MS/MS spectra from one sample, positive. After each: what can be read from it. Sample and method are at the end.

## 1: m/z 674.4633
528.3038 123
527.3002 315
489.2483 177 C27H37O8+ loss of C12H27N
472.2411 91
471.2375 299
434.1892 64
433.1856 232 C23H29O8+
416.1787 104
415.1753 353
324.1884 180
323.1850 892 C18H27O5+
268.1257 161
267.1224 999 C14H19O5+
219.1744 137 C15H23O+
163.1118 305 C11H15O+
149.0598 127 C9H9O2+
107.0491 153 C7H7O+ hydroxybenzyl
83.0493 111 C5H7O+
Result: Likely CC(C)(C)c1cc(CCC(=O)OCC(CO)(CO)COC(=O)CCc2cc(C(C)(C)C)c(O)c(C(C)(C)C)c2)cc(C(C)(C)C)c1O (C39H60O8, [M+NH4]+). Likely class: Benzene and substituted derivatives. Confidence 0.76. It comes off at 5.6 min.
Chance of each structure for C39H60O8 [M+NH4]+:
CC(C)(C)c1cc(CCC(=O)OCC(CO)(CO)COC(=O)CCc2cc(C(C)(C)C)c(O)c(C(C)(C)C)c2)cc(C(C)(C)C)c1O 0.76
other 0.24

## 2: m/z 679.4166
679.4181 999 C39H60NaO8+ (precursor)
552.5060 38
551.5025 152
447.3483 38
190.1200 53
175.1329 42 C9H19O3+
168.1071 46
146.0938 73
133.0860 50
124.0807 78
117.0911 102 C6H13O2+
115.0767 31 C6H11O2+
102.0676 110
95.0857 38 C7H11+
89.0597 62
87.0442 55 C4H7O2+
81.0703 38 C6H9+
80.0547 68
Result: Ion C39H60NaO8+, likely [M+Na]+ of C39H60O8; structure open. This ion alone may not settle the call. Confidence 0.83. It comes off at 5.6 min.

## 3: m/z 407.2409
407.2399 999 C21H36NaO6+ (precursor)
363.3155 19
349.2429 15
295.1171 32 C13H20NaO6+ loss of C8H16
236.1289 12
195.1228 136 C8H19O5+
177.1140 12
151.0979 14 C6H15O4+
149.0246 21 C8H5O3+
141.0559 20 C7H9O3+
133.0872 69
129.9886 16
109.1023 13 C8H13+
107.0865 11 C8H11+
95.0864 15 C7H11+
89.0597 152
85.1021 51 C6H13+
81.0707 17 C6H9+
Result: Ion C21H36NaO6+, likely [M+Na]+ of C21H36O6; structure open. This ion alone may not settle the call. Confidence 0.71. It comes off at 5.6 min.

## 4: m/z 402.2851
311.1859 125
256.1286 49
255.1266 207
215.1312 68
213.1125 175 C11H17O4+ loss of C10H23NO2
199.0602 133 C9H11O5+
182.0557 95
181.0496 999 C9H9O4+
159.0678 74
157.0498 250 C7H9O4+
157.0151 70
153.0568 85
141.0549 198 C7H9O3+
139.0391 693 C7H7O3+
129.0196 103 C5H5O4+
127.1124 36
111.0454 94 C6H7O2+
109.0650 343 C7H9O+
Result: Ion C21H40NO6+, likely [M+NH4]+ of C21H36O6; structure open. Confidence 0.75. It comes off at 5.6 min.

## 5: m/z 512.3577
438.2855 491 C24H40NO6+ loss of C4H10O
382.2228 545 C20H32NO6+ loss of C8H18O
340.2120 375 C18H30NO5+ loss of C10H20O2
326.1592 209 C16H24NO6+ loss of C12H26O
294.2061 215 C17H28NO3+
284.1488 371 C14H22NO5+
283.2625 189 C18H35O2+
266.1384 538 C14H20NO4+
256.2635 195 C16H34NO+
239.1470 196
238.1438 999 C13H20NO3+
228.0865 224 C10H14NO5+
210.0763 215 C10H12NO4+
200.1281 917 C10H18NO3+
182.0813 324 C9H12NO3+
145.0495 230 C6H9O4+
127.0390 588 C6H7O3+
99.0441 340 C5H7O2+
Result: Tentative composition C28H50NO7+. Confidence 0.64. It comes off at 5.6 min.

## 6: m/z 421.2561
421.2560 999 C22H38NaO6+ (precursor)
365.2005 25
254.1388 75
236.1322 42
223.1210 22
208.1341 30
199.0894 33
198.0876 34
195.1226 122 C8H19O5+
190.1256 29
172.1413 120
171.1380 601 C10H19O2+
163.1142 21
155.0705 36 C8H11O3+
133.0859 61
89.0598 87
87.0451 23
85.1013 34 C6H13+
Result: Ion C22H38NaO6+, likely [M+Na]+ of C22H38O6; structure open. This ion alone may not settle the call. Confidence 0.90. It comes off at 5.7 min.

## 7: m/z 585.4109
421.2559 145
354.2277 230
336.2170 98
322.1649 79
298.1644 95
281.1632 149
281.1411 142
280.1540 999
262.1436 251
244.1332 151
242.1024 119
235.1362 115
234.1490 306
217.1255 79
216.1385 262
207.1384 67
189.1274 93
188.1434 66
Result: Tentative formulas, best first: C31H57N2O8+ (96% of fragment height). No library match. It comes off at 5.7 min.

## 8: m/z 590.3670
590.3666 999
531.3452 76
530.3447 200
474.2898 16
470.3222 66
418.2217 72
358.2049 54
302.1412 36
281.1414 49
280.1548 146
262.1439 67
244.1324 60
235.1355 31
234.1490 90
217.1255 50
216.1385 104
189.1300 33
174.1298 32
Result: Neutral losses: C2H4O2 to 530.3447. No formula scored well. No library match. It comes off at 5.7 min.

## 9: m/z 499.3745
440.3371 46 C25H46NO5+ loss of C2H5NO
335.2191 61 C15H31N2O6+ loss of C12H20
311.2041 42
310.2006 183 C17H28NO4+ loss of C10H23NO2
255.1420 166
254.1386 999 C13H20NO4+
237.1315 130
236.1281 784 C13H18NO3+
218.1178 76 C13H16NO2+
209.1171 59 C12H17O3+
208.1333 190 C12H18NO2+
191.1258 39
190.1226 252 C12H16NO+
181.1221 69 C11H17O2+
163.1118 126 C11H15O+
162.1277 62 C11H16N+
145.1012 43 C11H13+
107.0491 49 C7H7O+
Result: Tentative composition C27H51N2O6+. Confidence 0.61. It comes off at 5.7 min.

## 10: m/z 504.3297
504.3295 999 C27H47NNaO6+ (precursor)
445.3120 46
444.3090 142 C25H43NNaO4+ loss of C2H4O2
393.2139 16
392.2056 50 C19H31NNaO6+ loss of C8H16
388.2518 26
333.1922 9
332.1832 56 C17H27NNaO4+ loss of C10H20O2
305.1770 19 C18H25O4+ loss of C9H22NNaO2
254.1385 99
237.1337 15
236.1283 85 C13H18NO3+
218.1199 17
216.1022 17 C13H14NO2+
208.1332 29 C12H18NO2+
190.1228 42 C12H16NO+
181.1238 13 C11H17O2+
163.1139 25
Result: Tentative composition C27H47NNaO6+. Confidence 0.61. It comes off at 5.7 min.

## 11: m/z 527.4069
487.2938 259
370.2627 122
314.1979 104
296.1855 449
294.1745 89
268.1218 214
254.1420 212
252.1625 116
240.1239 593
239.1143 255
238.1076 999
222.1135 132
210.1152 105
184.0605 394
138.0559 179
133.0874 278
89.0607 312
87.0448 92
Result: Tentative formulas, best first: C29H55N2O6+ (88% of fragment height). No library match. It comes off at 5.7 min.

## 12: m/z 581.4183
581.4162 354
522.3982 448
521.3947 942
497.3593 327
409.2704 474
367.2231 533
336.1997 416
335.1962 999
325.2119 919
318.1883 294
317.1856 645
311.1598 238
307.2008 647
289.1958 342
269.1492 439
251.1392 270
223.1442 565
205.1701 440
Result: Neutral losses: C2H4O2 to 521.3947. Tentative formulas, best first: C32H57N2O7+ (87% of fragment height). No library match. It comes off at 5.7 min.

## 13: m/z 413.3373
266.1750 214
229.1265 116
228.1231 999 C11H18NO4+ loss of C12H27N
211.1159 98
210.1125 736 C11H16NO3+
209.0809 192 C11H13O4+
200.1281 106 C10H18NO3+
182.1176 368 C10H16NO2+
181.0861 154 C10H13O3+
168.1018 161 C9H14NO2+
164.1071 197 C10H14NO+
155.1067 176 C9H15O2+
150.0914 106 C9H12NO+
137.0964 118 C9H13O+
136.1121 341 C9H14N+
135.0808 83 C9H11O+
119.0856 679 C9H11+
109.1012 114 C8H13+
Result: Tentative composition C23H45N2O4+. Confidence 0.78. It comes off at 5.7 min.

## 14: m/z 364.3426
347.3156 196 C20H43O4+ loss of NH3
272.2663 97
271.2628 377 C17H35O2+ loss of C3H11NO2
213.2211 111
169.1950 87 C12H25+ loss of C8H21NO4
152.0997 71
151.0965 796 C6H15O4+
133.0860 238
113.1326 82 C8H17+
111.1168 150 C8H15+
103.0753 522 C5H11O2+
99.1169 139 C7H15+
97.1012 185 C7H13+
89.0597 970
87.0805 437 C5H11O+
86.1045 73
85.1013 999 C6H13+
83.0857 88 C6H11+
Result: Ion C20H46NO4+, likely [M+NH4]+ of C20H42O4; structure open. Confidence 0.90. It comes off at 5.7 min.
Chance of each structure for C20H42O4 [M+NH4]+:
2-[2-(2-tetradecoxyethoxy)ethoxy]ethanol, CCCCCCCCCCCCCCOCCOCCOCCO 0.10
CCCCCCCCCCCCOCCOCC(C)OCC(C)O (in silico) 0.06
other 0.84

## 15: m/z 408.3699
392.3456 95
391.3417 340 C22H47O5+ loss of NH3
285.2787 32
196.1261 40
195.1227 395 C8H19O5+
177.1121 103
151.0966 74 C6H15O4+
133.0859 415
107.0702 94 C4H11O3+
97.1012 35
90.0630 50
89.0598 999
85.1013 155 C6H13+
83.0858 30
Result: [M+NH4]+ of C22H46O5; a weak lead is 2-[2-[2-(2-tetradecoxyethoxy)ethoxy]ethoxy]ethanol, CCCCCCCCCCCCCCOCCOCCOCCOCCO or something close to it. Confidence 0.69. It comes off at 5.7 min.
Chance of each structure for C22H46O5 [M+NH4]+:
2-[2-[2-(2-tetradecoxyethoxy)ethoxy]ethoxy]ethanol, CCCCCCCCCCCCCCOCCOCCOCCOCCO 0.69
other 0.31

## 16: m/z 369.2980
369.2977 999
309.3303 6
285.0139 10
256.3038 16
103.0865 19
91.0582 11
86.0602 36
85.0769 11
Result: Ion formula C20H42NaO4+; adduct and structure open. This ion alone may not settle the call. It comes off at 5.7 min.

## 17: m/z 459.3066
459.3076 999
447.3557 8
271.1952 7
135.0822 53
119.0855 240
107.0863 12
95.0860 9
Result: No formula scored well. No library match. It comes off at 5.7 min.

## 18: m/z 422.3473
378.3357 83
377.3264 265 C21H45O5+ loss of CH3NO
293.1793 93
255.1230 114
238.1195 103
237.1121 984
223.1211 78
210.1240 75
209.1172 704 C12H17O3+
196.1290 103
195.1226 924 C8H19O5+
177.1122 115
133.0859 519
109.1019 58 C8H13+
107.0715 84 C4H11O3+
95.0864 69 C7H11+
89.0597 999
85.1021 170 C6H13+
Result: Ion C22H48NO6+, likely [M+NH4]+ of C22H44O6; structure open. Confidence 0.81. It comes off at 5.7 min.
Chance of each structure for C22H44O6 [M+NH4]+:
2-[2-[2-(2-hydroxyethoxy)ethoxy]ethoxy]ethyl tetradecanoate, CCCCCCCCCCCCCC(=O)OCCOCCOCCOCCO 0.38
other 0.62

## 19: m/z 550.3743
550.3745 262 C31H52NO7+ (precursor)
490.3524 142 C29H48NO5+ loss of C2H4O2
379.2312 284
378.2276 999 C21H32NO5+ loss of C10H20O2
332.2216 168 C20H30NO3+
322.1649 267 C17H24NO5+
305.1570 104
304.1538 441 C17H22NO4+
277.1628 92
276.1590 457 C16H22NO3+
262.1445 70 C15H20NO3+
258.1488 234 C16H20NO2+
235.1367 63
217.1228 129 C14H17O2+
216.1419 106
192.0656 194 C10H10NO3+
189.1274 76 C13H17O+
148.0760 73 C9H10NO+
Result: Tentative composition C31H52NO7+. A better scan would help confirm this. Confidence 0.79. It comes off at 5.8 min.

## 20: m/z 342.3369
342.3368 168 C21H44NO2+ (precursor)
324.3255 198 C21H42NO+ loss of H2O
95.0855 39
77.0799 31
76.0759 999 C3H10NO+
Result: [M+H]+ of C21H43NO2; a weak lead is N-(2-hydroxypropyl)octadecanamide, CCCCCCCCCCCCCCCCCC(=O)NCC(C)O or something close to it. Confidence 0.58. It comes off at 5.8 min.
Chance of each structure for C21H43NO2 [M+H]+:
N-(2-hydroxypropyl)octadecanamide, CCCCCCCCCCCCCCCCCC(=O)NCC(C)O 0.58
other 0.42

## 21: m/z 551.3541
551.3549 999 C29H52NaO8+ (precursor)
492.3457 40
491.3353 105 C27H48NaO6+ loss of C2H4O2
439.2344 50
379.2086 71 C19H32NaO6+ loss of C10H20O2
252.1269 30
234.1143 24
186.0868 46
185.0808 376 C9H13O4+
183.0668 28 C9H11O4+
167.0703 160 C9H11O3+
149.0613 13
139.0753 123 C8H11O2+
121.0661 44 C8H9O+
95.0857 59 C7H11+
81.0704 20 C6H9+
Result: Ion C29H52NaO8+, likely [M+Na]+ of C29H52O8; structure open. A better scan would help confirm this. Confidence 0.76. It comes off at 5.9 min.

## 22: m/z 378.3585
361.3372 82
285.2839 85
227.2372 127
169.1966 39
151.0986 176
133.0871 39
117.0912 253 C6H13O2+
113.1337 81 C8H17+
111.1177 30
99.1171 125 C7H15+
97.1018 36
89.0597 254
86.1055 87
85.1013 999 C6H13+
Result: [M+NH4]+ of C21H44O4; a weak lead is 1-[1-(1-dodecoxypropan-2-yloxy)propan-2-yloxy]propan-2-ol, CCCCCCCCCCCCOCC(C)OCC(C)OCC(C)O or something close to it. Confidence 0.57. It comes off at 5.9 min.
Chance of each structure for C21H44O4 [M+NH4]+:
1-[1-(1-dodecoxypropan-2-yloxy)propan-2-yloxy]propan-2-ol, CCCCCCCCCCCCOCC(C)OCC(C)OCC(C)O 0.57
2-[2-(2-pentadecoxyethoxy)ethoxy]ethanol, CCCCCCCCCCCCCCCOCCOCCOCCO 0.05
2-[2-(2-dodecoxypropoxy)propoxy]propan-1-ol, CCCCCCCCCCCCOC(C)COC(C)COC(C)CO 0.03
other 0.35

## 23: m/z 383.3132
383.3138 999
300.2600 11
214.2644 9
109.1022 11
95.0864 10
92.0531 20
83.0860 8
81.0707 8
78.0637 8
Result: Ion formula C21H44NaO4+; adduct and structure open. This ion alone may not settle the call. It comes off at 5.9 min.

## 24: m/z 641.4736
410.2905 84 C23H40NO5+
340.1757 58 C17H26NO6+
299.1679 104
298.1644 553 C15H24NO5+
281.1583 130
281.1362 109 C10H21N2O7+
280.1540 999 C15H22NO4+
262.1435 174 C15H20NO3+
253.1432 98 C14H21O4+
244.1332 107 C15H18NO2+
235.1328 145 C14H19O3+
234.1489 296 C14H20NO2+
217.1224 72 C14H17O2+
216.1385 188 C14H18NO+
207.1382 91 C13H19O2+
190.1590 55 C13H20N+
189.1276 83 C13H17O+
188.1435 49 C13H18N+
Result: Tentative composition C35H65N2O8+. Confidence 0.67. It comes off at 5.9 min.

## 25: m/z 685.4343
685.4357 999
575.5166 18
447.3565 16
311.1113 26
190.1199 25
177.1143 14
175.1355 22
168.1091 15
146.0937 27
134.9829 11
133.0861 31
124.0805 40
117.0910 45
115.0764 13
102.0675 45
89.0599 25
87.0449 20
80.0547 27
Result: Tentative composition C42H63NaO4P+. This ion alone may not settle the call. It comes off at 5.9 min.

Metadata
Sample origin: Zea mays with Bacillus subtilis
Acquired on: Q-Exactive
Preparation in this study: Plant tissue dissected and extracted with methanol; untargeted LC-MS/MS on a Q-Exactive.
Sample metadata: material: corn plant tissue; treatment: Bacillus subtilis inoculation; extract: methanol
Dataset: Corn-Bacillus Interaction V
MassIVE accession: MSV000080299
